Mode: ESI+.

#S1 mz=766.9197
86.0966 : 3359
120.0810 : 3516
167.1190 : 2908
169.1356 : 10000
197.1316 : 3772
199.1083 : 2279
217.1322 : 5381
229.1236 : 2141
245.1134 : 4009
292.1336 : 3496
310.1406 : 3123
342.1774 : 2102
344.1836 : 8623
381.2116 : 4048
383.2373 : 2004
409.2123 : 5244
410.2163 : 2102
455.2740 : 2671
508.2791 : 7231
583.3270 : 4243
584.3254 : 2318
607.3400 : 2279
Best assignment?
Fragments with one fitting formula: 167.1190 C9H15N2O+, 120.0810 C8H10N+, 86.0966 C5H12N+. Observed at 182 s.

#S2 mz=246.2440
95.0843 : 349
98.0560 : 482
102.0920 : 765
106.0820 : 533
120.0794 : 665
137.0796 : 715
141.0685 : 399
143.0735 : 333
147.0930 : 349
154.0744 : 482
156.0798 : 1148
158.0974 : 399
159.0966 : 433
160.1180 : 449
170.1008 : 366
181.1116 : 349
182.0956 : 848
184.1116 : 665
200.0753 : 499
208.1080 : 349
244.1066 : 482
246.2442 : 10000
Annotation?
Ion formula probably C14H32NO2+. This scan alone may not settle the call. Observed at 184 s.

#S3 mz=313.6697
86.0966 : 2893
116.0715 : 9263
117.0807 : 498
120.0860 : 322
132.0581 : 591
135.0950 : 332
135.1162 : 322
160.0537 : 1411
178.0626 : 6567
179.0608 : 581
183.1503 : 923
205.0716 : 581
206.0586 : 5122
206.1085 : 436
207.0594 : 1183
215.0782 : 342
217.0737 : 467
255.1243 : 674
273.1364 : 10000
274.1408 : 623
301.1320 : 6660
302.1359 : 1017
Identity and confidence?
Fragments with one fitting formula: 86.0966 C5H12N+. Observed at 189 s.

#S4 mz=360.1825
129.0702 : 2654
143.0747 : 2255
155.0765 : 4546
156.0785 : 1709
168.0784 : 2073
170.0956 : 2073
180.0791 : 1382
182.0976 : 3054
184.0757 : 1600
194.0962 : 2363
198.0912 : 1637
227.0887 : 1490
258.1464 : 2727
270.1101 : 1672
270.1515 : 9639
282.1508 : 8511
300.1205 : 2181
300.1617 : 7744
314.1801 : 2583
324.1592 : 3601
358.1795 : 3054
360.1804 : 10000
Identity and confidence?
Ion formula probably C20H26NO5+. This scan alone may not settle the call. Estimated probability 0.80. Observed at 192 s.
Peaks:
129.0702: C10H9+
170.0956: C12H12N+ (loss of C8H14O5)
180.0791: C13H10N+ (loss of C7H16O5)
182.0976: C13H12N+ (loss of C7H14O5)
184.0757: C12H10NO+ (loss of C8H16O4)
194.0962: C14H12N+ (loss of C6H14O5)
198.0912: C13H12NO+ (loss of C7H14O4)
227.0887: C11H15O5+ (loss of C9H11N)
258.1464: C16H20NO2+ (loss of C4H6O3)
270.1101: C16H16NO3+ (loss of C4H10O2)
282.1508: C18H20NO2+ (loss of C2H6O3)
300.1205: C17H18NO4+ (loss of C3H8O)
300.1617: C18H22NO3+ (loss of C2H4O2)
324.1592: C20H22NO3+ (loss of 2 H2O)
360.1804: C20H26NO5+ precursor

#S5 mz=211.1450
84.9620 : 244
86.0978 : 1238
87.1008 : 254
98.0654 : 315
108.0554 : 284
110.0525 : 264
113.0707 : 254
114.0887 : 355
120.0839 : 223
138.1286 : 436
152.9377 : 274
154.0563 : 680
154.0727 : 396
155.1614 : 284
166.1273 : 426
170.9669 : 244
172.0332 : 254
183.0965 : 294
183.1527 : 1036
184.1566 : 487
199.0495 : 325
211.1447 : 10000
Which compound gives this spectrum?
[M+H]+ of C11H18N2O2; a weak lead is Cyclo(proline-leucine), CC(C)CC1NC(=O)C2CCCN2C1=O or something close to it. Observed at 194 s.

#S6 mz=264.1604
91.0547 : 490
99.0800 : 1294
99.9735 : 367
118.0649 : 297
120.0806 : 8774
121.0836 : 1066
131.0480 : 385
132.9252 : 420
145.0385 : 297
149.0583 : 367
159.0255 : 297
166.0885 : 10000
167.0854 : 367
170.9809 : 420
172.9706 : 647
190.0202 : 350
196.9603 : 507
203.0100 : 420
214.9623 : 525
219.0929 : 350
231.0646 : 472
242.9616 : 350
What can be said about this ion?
Composition C15H22NO3+; not identified further. This scan alone may not settle the call. Some main peaks are unassigned, so the spectrum may be mixed. Observed at 197 s.

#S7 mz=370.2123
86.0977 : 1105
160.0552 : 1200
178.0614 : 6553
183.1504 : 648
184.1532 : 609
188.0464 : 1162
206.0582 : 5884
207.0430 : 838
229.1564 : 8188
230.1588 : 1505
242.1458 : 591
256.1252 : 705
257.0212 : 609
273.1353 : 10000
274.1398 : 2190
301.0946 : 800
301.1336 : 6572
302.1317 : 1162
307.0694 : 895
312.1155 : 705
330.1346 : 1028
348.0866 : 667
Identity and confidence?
Ion formula probably C21H28N3O3+. Another ion of the same compound would help confirm this. Estimated probability 0.53. Observed at 205 s.
Peaks:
86.0977: C5H12N+
178.0614: C8H8N3O2+ (loss of C13H20O)
183.1504: C10H19N2O+ (loss of C11H9NO2)

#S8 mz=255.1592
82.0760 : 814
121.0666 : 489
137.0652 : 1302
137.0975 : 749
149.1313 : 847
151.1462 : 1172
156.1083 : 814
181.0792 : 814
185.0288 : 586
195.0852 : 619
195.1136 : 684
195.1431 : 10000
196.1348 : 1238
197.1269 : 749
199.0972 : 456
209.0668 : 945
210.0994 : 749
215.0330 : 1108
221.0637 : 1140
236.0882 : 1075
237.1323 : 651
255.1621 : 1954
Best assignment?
Ion formula probably C14H23O4+. This scan alone may not settle the call. Some main peaks are unassigned, so the spectrum may be mixed. Observed at 207 s.

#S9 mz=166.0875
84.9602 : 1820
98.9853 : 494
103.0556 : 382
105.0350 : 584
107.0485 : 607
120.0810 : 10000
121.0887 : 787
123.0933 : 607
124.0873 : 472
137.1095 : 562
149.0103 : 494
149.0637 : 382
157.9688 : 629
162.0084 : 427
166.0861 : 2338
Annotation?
Composition C9H12NO2+; not identified further. This scan alone may not settle the call. Estimated probability 0.94. Observed at 210 s.
Structure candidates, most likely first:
Cinnamic acid, O=C(O)C=Cc1ccccc1 as [M+NH4]+: 29%
Phenylalanine, NC(Cc1ccccc1)C(=O)O as [M+H]+: 7%
not listed: 64%
Peaks:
107.0485: C7H7O+ (loss of C2H5NO)
120.0810: C8H10N+ (loss of CH2O2)
166.0861: C9H12NO2+ precursor

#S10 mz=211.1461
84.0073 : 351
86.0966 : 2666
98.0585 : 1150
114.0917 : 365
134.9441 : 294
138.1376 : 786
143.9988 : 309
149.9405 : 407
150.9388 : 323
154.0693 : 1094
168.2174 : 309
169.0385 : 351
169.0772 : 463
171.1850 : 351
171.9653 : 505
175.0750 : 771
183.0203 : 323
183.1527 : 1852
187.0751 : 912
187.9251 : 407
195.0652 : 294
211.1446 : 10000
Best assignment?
Composition C11H19N2O2+; not identified further. This scan alone may not settle the call. Observed at 230 s.

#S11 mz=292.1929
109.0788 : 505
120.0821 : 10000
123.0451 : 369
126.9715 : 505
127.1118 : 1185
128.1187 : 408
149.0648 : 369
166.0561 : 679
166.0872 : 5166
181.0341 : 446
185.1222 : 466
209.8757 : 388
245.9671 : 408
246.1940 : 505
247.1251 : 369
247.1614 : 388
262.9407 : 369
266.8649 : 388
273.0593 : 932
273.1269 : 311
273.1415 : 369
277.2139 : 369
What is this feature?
Ion C17H26NO3+, likely [M+H]+ of C17H25NO3; structure open. This scan alone may not settle the call. Estimated probability 0.91. Observed at 232 s.
Structure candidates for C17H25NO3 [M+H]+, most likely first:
Phe-C8:0, CCCCCCCC(=O)NC(Cc1ccccc1)C(=O)O: 19%
CC(C)CCCCC(=O)NC(Cc1ccccc1)C(=O)O (in silico): 3%
not listed: 78%
Peaks:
120.0821: C8H10N+ (loss of C9H16O3)
127.1118: C8H15O+ (loss of C9H11NO2)
166.0872: C9H12NO2+ (loss of C8H14O)

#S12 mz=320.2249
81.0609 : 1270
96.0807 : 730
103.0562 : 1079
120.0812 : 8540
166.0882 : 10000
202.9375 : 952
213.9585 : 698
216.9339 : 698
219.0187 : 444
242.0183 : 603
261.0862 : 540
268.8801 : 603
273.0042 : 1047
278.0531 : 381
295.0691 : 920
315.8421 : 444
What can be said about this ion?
Composition C19H30NO3+; not identified further. This scan alone may not settle the call. Some main peaks are unassigned, so the spectrum may be mixed. Observed at 276 s.

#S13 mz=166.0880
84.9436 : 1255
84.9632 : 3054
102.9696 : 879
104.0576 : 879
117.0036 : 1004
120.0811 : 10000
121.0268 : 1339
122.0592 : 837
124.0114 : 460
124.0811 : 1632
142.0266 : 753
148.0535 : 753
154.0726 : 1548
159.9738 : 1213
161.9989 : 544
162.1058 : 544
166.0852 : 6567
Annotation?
Ion formula probably C9H12NO2+. This scan alone may not settle the call. Estimated probability 0.77. Observed at 285 s.
Structure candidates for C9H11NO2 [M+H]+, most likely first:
Phenylalanine, NC(Cc1ccccc1)C(=O)O: 11%
not listed: 89%
Peaks:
120.0811: C8H10N+ (loss of CH2O2)
121.0268: C7H5O2+ (loss of C2H7N)
122.0592: C7H8NO+ (loss of C2H4O)
166.0852: C9H12NO2+ precursor

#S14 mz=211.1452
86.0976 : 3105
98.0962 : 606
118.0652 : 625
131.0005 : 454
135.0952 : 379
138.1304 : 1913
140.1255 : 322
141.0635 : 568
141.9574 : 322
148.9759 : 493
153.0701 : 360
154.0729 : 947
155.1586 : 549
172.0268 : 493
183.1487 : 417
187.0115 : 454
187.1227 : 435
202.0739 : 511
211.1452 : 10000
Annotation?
Ion formula probably C11H19N2O2+. Observed at 323 s.

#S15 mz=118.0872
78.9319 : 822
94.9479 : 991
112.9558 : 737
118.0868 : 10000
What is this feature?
Ion formula probably C5H12NO2+. Observed at 334 s.

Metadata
Source given for the study: Escherichia coli
Acquired on: maXis 4G
Study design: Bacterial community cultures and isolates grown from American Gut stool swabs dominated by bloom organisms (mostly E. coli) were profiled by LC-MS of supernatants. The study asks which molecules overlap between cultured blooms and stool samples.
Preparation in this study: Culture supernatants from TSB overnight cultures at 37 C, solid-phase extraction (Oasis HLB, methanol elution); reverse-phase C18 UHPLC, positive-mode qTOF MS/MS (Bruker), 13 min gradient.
Material: culture supernatant
Medium: tryptic soy broth
Extract: solid-phase extraction, methanol eluate
Project: AMG Bloom Attack
Accession: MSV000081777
